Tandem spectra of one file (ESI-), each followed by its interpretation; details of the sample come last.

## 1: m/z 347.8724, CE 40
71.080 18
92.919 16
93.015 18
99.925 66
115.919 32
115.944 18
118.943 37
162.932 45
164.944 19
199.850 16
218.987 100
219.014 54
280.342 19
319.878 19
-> Likely inorganic or metal-containing ion. Confidence 0.65. Retention time: 0.7 min.

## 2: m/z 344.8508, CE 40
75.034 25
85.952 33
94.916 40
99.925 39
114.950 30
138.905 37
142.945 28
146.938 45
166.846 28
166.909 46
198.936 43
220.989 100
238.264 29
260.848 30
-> Likely inorganic or metal-containing ion. Confidence 0.65. The spectrum may be mixed. Retention time: 0.7 min.

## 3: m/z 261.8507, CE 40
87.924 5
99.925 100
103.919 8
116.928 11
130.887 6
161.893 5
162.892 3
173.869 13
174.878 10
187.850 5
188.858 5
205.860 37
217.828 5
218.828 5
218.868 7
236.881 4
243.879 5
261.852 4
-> Likely inorganic or metal-containing ion. Confidence 0.80. Retention time: 0.7 min.

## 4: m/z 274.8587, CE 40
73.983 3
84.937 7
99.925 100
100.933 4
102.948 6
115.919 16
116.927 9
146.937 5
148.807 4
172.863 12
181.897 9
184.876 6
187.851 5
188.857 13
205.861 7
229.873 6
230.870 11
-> Likely inorganic or metal-containing ion. Confidence 0.80. Retention time: 0.7 min.

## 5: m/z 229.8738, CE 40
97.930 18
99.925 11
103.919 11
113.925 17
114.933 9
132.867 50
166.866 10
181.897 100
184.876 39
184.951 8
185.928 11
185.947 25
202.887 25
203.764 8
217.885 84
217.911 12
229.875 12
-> Likely inorganic or metal-containing ion. Confidence 0.80. The spectrum may be mixed. Retention time: 0.7 min.

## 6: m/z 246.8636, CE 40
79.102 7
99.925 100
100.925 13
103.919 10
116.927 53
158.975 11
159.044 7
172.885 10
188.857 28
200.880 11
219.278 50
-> Likely inorganic or metal-containing ion. Confidence 0.80. The spectrum may be mixed. Retention time: 0.7 min.

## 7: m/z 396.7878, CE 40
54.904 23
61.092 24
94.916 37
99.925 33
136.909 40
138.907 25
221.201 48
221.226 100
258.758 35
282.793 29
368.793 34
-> Likely inorganic or metal-containing ion. Confidence 0.65. Retention time: 0.7 min.

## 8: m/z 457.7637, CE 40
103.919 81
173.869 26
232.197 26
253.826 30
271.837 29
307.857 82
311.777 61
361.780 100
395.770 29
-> Likely inorganic or metal-containing ion. Confidence 0.80. The spectrum may be mixed. Retention time: 0.7 min.

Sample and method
Organism or sample type: Edwardsiella tarda
Instrument: Agilent 6470A
Material: Bacterial cells
Treatment: exogenous L-arginine
Medium: M9 minimal medium
Time: 5 h
Strain: ATCC 15947
This injection: sample source: Wild-type
Project: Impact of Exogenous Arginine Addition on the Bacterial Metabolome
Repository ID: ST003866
